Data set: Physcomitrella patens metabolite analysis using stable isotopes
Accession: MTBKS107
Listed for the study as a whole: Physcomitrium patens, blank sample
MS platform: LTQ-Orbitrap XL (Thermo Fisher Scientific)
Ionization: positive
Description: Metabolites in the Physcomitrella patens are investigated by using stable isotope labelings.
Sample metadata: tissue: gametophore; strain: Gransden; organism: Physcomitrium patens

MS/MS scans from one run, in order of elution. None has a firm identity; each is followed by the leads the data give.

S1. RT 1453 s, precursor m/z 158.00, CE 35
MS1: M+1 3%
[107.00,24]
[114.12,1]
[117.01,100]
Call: Likely inorganic or metal-containing ion. This scan alone may not settle the call.

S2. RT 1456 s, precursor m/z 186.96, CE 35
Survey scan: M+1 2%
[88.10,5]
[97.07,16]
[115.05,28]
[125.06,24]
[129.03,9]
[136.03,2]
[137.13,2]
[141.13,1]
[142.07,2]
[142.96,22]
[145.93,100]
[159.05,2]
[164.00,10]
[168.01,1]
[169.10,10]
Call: Likely inorganic or metal-containing ion. This scan alone may not settle the call.

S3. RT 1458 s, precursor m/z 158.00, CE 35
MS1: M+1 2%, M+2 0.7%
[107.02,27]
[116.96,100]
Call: Likely inorganic or metal-containing ion. This scan alone may not settle the call.

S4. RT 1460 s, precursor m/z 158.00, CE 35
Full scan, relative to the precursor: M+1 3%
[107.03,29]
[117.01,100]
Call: Likely inorganic or metal-containing ion. This scan alone may not settle the call.

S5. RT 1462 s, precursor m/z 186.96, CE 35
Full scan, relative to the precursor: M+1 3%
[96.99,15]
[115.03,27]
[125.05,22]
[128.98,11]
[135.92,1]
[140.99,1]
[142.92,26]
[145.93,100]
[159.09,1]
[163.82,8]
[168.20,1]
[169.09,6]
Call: Likely inorganic or metal-containing ion.

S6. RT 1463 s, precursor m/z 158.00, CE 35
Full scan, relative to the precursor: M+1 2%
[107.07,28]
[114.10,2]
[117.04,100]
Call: Likely inorganic or metal-containing ion. This scan alone may not settle the call.

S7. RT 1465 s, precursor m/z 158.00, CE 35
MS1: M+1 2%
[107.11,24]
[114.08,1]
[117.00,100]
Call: Likely inorganic or metal-containing ion. This scan alone may not settle the call.

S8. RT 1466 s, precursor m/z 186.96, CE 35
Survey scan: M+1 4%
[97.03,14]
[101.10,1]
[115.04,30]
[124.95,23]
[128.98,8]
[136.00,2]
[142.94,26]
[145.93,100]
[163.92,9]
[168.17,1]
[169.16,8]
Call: Likely inorganic or metal-containing ion.

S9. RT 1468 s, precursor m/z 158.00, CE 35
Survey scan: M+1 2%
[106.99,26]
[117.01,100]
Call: Likely inorganic or metal-containing ion. This scan alone may not settle the call.

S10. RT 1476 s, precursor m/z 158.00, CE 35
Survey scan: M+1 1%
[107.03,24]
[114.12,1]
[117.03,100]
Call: Likely inorganic or metal-containing ion. This scan alone may not settle the call.

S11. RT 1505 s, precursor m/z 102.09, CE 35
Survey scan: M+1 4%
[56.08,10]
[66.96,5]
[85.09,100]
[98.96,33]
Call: Ion formula probably C5H12NO+.

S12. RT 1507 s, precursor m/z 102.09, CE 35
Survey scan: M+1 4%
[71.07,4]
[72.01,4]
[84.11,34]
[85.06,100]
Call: Ion formula probably C5H12NO+. This scan alone may not settle the call.

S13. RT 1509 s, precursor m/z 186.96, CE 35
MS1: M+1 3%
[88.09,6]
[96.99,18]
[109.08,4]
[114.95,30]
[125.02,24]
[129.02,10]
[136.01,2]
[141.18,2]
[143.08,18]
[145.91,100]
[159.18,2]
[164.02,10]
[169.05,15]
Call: Likely inorganic or metal-containing ion. This scan alone may not settle the call.

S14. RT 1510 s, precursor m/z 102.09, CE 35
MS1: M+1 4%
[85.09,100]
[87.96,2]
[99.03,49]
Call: Ion formula probably C5H12NO+.

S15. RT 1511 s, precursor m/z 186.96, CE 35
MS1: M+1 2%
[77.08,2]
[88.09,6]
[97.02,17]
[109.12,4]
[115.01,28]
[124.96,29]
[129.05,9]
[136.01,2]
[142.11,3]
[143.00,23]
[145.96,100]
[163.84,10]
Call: Likely inorganic or metal-containing ion. This scan alone may not settle the call.
